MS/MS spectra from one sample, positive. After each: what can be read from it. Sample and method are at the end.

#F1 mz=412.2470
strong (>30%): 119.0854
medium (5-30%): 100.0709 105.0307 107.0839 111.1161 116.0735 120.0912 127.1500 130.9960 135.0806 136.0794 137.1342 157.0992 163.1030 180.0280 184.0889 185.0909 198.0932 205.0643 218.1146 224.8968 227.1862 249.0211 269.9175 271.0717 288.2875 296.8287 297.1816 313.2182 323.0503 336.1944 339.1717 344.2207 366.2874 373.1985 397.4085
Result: Low-mass fragments fit 135.0806 C9H11O+, 119.0854 C9H11+, 111.1161 C8H15+. Retention time: 5.9 min.

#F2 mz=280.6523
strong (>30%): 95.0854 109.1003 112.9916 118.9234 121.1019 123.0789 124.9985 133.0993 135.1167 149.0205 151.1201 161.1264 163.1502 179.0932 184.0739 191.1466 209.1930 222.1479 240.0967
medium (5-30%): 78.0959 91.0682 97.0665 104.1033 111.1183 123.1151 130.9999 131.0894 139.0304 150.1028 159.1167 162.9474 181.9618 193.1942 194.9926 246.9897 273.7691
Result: Likely inorganic or metal-containing ion. A better scan would help confirm this. Estimated probability 0.71. Retention time: 6.9 min.

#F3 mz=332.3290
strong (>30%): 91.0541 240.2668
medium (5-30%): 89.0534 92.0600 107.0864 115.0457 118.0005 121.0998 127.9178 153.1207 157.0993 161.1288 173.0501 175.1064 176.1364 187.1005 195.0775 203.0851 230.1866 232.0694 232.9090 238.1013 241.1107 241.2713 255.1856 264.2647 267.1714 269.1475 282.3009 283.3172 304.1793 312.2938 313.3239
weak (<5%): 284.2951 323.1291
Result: Tentatively Benzyl-dimethyl-tetradecylammonium, CCCCCCCCCCCCCC[N+](C)(C)Cc1ccccc1 or a related isomer (C23H42N, [M]+). Retention time: 7.3 min.

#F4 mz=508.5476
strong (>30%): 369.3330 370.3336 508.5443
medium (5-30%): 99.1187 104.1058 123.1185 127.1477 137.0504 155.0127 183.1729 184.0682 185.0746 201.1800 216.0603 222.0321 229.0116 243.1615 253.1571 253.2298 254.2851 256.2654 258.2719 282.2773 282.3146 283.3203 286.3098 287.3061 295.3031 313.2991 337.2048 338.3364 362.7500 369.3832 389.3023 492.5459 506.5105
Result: Low-mass fragments fit 127.1477 C9H19+, 104.1058 C5H14NO+. Retention time: 7.8 min.

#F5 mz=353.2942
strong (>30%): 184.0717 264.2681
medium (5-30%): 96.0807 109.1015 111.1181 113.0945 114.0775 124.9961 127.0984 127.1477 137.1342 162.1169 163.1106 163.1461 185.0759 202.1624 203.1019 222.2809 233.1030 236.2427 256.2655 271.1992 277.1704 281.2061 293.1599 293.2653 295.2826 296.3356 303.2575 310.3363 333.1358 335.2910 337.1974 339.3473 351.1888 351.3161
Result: Low-mass fragments fit 127.1477 C9H19+, 109.1015 C8H13+, 96.0807 C6H10N+. Retention time: 8.0 min.

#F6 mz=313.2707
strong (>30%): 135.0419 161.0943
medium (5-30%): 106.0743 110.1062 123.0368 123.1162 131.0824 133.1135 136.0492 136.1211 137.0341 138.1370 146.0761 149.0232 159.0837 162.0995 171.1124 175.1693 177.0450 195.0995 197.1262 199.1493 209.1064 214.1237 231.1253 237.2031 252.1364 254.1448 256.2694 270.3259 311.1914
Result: Best ion formula, uncertain: C19H37O3+. A better scan would help confirm this. Some main peaks are unassigned, so the spectrum may be mixed. Retention time: 8.1 min.

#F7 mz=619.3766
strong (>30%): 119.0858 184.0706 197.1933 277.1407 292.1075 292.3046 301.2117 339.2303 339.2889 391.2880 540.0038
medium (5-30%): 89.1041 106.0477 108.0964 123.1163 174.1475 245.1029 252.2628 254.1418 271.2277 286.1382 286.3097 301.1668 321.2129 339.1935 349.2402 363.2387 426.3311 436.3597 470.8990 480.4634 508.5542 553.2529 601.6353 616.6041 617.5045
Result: Low-mass fragments fit 123.1163 C9H15+, 119.0858 C9H11+. Retention time: 8.3 min.

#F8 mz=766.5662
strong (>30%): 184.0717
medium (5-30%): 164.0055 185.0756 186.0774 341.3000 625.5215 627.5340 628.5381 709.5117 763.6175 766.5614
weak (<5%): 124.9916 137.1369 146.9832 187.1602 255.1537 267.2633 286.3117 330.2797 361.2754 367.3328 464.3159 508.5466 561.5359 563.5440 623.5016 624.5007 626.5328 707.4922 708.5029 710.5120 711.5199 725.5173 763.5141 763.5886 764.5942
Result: Best ion formula, uncertain: C44H81NO7P+. Likely class: Glycerophospholipids. Estimated probability 0.89. Retention time: 9.1 min.
Peak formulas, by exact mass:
709.5117 C41H74O7P+ loss of C3H7N
628.5381 C37H75NO4P+
627.5340 C41H71O4+

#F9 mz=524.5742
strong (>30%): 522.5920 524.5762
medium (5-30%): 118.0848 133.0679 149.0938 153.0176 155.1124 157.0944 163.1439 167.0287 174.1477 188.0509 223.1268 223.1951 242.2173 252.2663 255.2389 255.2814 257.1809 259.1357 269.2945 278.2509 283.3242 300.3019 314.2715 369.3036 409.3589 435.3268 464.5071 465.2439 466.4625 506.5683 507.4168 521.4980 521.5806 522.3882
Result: Best ion formula, uncertain: C35H74NO+. Some main peaks are unassigned, so the spectrum may be mixed. Retention time: 9.3 min.

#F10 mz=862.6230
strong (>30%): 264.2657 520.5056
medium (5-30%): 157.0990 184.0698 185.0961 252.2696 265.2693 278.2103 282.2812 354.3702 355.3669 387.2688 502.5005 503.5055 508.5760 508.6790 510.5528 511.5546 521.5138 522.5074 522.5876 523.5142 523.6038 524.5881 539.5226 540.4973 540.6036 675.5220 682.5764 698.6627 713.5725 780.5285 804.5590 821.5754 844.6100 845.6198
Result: Likely the lipid Hex2Cer 34:1;O2 (C46H87NO13, [M+H]+). Estimated probability 0.80. Retention time: 9.7 min.
Peak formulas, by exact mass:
844.6100 C46H86NO12+ loss of H2O
713.5725 C45H77O6+
682.5764 C44H76NO4+
540.4973 C33H66NO4+
520.5056 C34H66NO2+
508.5760 C35H74N+
387.2688 C28H35O+
354.3702 C23H48NO+
278.2103 C17H28NO2+
264.2657 C18H34N+
185.0961 C13H13O+

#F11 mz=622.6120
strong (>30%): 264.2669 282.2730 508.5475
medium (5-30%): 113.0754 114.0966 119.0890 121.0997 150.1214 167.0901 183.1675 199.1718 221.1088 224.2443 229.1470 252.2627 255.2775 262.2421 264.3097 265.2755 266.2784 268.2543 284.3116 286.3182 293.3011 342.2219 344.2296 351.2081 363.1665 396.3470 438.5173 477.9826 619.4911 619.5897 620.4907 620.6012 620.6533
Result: Likely the lipid Cer 40:1;O2 (C40H79NO3, [M+H]+). Some main peaks are unassigned, so the spectrum may be mixed. Retention time: 10.0 min.

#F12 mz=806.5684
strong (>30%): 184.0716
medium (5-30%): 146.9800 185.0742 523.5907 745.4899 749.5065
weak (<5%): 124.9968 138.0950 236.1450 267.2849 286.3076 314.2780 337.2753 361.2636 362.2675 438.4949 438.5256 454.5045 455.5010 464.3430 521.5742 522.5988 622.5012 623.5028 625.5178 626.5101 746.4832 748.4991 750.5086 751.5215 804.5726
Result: Ion C46H81NO8P+, likely [M+H]+ of C46H80NO8P; structure open. Likely class: Glycerophospholipids. Estimated probability 0.92. Retention time: 10.0 min.
Peak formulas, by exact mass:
749.5065 C43H74O8P+ loss of C3H7N

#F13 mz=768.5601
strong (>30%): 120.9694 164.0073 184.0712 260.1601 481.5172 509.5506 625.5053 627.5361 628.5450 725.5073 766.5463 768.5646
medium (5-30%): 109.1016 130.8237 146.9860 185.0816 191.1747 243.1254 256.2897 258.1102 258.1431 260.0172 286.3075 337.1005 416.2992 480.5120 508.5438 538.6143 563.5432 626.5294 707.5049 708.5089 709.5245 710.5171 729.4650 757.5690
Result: Low-mass fragments fit 109.1016 C8H13+. Retention time: 10.2 min.

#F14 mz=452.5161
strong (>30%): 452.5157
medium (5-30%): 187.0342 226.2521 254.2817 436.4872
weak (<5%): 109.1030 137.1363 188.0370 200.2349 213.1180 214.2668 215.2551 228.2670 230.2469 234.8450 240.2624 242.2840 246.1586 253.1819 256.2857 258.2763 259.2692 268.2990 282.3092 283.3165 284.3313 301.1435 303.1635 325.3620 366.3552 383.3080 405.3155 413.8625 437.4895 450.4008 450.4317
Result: Best ion formula, uncertain: C31H66N+. Retention time: 10.4 min.

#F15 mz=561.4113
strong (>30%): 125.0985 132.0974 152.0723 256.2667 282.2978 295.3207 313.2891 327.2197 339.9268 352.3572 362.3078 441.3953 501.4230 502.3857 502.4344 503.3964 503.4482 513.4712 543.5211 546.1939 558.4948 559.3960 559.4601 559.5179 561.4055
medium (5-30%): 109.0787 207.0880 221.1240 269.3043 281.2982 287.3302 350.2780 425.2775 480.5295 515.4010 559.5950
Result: Best ion formula, uncertain: C34H57O6+. Some main peaks are unassigned, so the spectrum may be mixed. Retention time: 10.5 min.

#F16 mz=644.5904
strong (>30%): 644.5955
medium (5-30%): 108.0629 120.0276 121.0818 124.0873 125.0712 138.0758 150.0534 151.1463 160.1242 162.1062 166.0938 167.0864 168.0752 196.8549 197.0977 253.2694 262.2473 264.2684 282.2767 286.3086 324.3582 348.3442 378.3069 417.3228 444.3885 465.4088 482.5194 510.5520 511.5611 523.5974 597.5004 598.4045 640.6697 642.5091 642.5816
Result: Best ion formula, uncertain: C40H79NNaO3+. Another ion of the same compound would help confirm this. Retention time: 10.6 min.

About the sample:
Organism: Homo sapiens
Mass spectrometer: maXis
Study design: Sputum from cystic fibrosis patients was cultured at different pH values (5 to 8.5) to see how pH changes the sputum metabolome. Each patient sample is compared across the pH series, with uncultured sputum and a control series (Con) also included.
Dose: pH 6
Clinical group: cystic fibrosis
Material: cystic fibrosis sputum
Treatment: culture in medium at set pH
Study: WinCF pH Experiment Dec 2015
